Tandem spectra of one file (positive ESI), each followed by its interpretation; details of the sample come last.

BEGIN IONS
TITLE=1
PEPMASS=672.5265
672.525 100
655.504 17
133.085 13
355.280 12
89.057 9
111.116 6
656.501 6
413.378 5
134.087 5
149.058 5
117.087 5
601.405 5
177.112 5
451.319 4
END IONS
Ion formula probably C34H74NO11+. This scan alone may not settle the call. It comes off at 7.0 min.

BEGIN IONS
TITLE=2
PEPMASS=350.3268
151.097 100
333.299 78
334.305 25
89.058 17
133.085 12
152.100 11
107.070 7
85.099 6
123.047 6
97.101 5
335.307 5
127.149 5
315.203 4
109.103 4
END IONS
Ion C19H44NO4+, likely [M+NH4]+ of C19H40O4; structure open. This scan alone may not settle the call. It comes off at 7.0 min.
Peaks:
- 97.101: C7H13+
- 107.070: C4H11O3+
- 151.097: C6H15O4+
- 333.299: C19H41O4+
Ranked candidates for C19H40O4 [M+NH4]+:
- 2-[2-(2-tridecoxyethoxy)ethoxy]ethanol, CCCCCCCCCCCCCOCCOCCOCCO (32%)
- not listed (68%)

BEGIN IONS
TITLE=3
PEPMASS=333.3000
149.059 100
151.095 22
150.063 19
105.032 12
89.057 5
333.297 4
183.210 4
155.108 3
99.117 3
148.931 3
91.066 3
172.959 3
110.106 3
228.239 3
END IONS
Ion formula C19H41O4+; adduct and structure open. This scan alone may not settle the call. It comes off at 7.0 min.

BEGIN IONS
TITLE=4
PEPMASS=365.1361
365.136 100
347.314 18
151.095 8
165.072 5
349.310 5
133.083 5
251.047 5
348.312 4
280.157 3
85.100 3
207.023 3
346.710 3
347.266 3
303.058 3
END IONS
Ion formula probably C20H22NaO5+. Another ion of the same compound would help confirm this. It comes off at 7.0 min.

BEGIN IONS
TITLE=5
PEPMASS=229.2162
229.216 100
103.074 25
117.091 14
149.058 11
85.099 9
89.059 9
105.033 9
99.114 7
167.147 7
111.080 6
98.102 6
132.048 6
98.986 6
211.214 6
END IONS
Ion formula C14H29O2+; adduct and structure open. It comes off at 7.1 min.

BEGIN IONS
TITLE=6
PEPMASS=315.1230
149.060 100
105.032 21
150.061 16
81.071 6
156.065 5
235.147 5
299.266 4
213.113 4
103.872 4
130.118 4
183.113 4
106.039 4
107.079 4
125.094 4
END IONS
Ion C18H19O5+, likely [M+H]+ of C18H18O5; structure open. It comes off at 7.1 min.
Peaks:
- 149.060: C9H9O2+
Ranked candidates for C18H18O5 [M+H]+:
- Diethylene glycol dibenzoate, O=C(OCCOCCOC(=O)c1ccccc1)c1ccccc1 (43%)
- not listed (57%)

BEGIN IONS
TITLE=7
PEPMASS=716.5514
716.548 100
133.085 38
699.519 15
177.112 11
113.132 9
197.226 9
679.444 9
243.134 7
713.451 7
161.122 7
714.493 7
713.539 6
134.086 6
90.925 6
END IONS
Ion formula probably C36H78NO12+. It comes off at 7.1 min.

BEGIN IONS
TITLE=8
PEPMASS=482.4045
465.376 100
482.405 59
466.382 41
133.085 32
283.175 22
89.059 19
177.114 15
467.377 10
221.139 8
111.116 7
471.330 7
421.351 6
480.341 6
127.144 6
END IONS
Ion C25H56NO7+, likely [M+NH4]+ of C25H52O7; structure open. It comes off at 7.2 min.
Peaks:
- 111.116: C8H15+
- 283.175: C12H27O7+
- 421.351: C23H49O6+
- 465.376: C25H53O7+
- 482.405: C25H56NO7+ precursor
Ranked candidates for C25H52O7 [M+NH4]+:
- CCCCCCCCCCCCCOCCOCCOCCOCCOCCOCCO (17%)
- CC(C)CCCCCCCCCCOCCOCCOCCOCCOCCOCCO (15%)
- not listed (68%)

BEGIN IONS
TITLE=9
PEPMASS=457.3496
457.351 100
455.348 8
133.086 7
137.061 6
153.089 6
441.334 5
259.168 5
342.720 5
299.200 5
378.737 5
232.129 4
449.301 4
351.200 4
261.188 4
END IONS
Ion formula probably C24H50NaO6+. Another ion of the same compound would help confirm this. It comes off at 7.2 min.

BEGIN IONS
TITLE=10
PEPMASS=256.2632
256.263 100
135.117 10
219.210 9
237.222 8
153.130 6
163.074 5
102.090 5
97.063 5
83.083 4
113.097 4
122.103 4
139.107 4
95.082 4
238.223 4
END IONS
Ion formula probably C16H34NO+. It comes off at 7.2 min.

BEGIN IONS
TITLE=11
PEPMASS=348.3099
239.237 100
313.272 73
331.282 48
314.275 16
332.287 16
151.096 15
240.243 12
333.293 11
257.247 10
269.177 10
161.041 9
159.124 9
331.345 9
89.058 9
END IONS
Tentatively the lipid MG 16:0 (C19H38O4, [M+NH4]+). It comes off at 7.3 min.
Peaks:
- 151.096: C6H15O4+
- 239.237: C16H31O+
- 257.247: C16H33O2+
- 313.272: C19H37O3+
- 331.282: C19H39O4+

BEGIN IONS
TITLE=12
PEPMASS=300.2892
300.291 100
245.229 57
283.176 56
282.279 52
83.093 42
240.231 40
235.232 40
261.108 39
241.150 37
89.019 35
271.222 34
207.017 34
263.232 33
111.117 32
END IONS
Neutral losses: H2O to 282.279. Small ions: 111.117 C8H15+. It comes off at 7.3 min.

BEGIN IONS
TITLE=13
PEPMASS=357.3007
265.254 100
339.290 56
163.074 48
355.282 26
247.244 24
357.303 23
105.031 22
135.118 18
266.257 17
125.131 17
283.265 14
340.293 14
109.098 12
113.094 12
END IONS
Ion formula C21H41O4+; adduct and structure open. It comes off at 7.4 min.

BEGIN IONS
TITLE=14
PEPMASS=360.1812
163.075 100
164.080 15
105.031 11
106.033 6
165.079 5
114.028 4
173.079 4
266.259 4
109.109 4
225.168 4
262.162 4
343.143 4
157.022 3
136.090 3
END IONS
Ion formula C20H26NO5+; adduct and structure open. This scan alone may not settle the call. It comes off at 7.5 min.
Peaks:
- 163.075: C10H11O2+

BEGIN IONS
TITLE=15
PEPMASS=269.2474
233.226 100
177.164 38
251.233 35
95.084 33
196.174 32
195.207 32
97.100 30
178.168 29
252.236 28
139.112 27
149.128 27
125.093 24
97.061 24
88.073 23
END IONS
Ion C17H33O2+, likely [M+H]+ of C17H32O2; structure open. Some main peaks are unassigned, so the spectrum may be mixed. It comes off at 7.6 min.

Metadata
Species: Homo sapiens
MS platform: maXis
Study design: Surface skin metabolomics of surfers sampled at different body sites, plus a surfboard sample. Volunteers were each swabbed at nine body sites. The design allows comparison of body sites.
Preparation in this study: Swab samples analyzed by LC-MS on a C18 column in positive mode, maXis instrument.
Run details: material: swab, mouth; method: C18 column, positive mode, maXis
Data set: Surferbiome London
Tags: surferbiome, american gut
Repository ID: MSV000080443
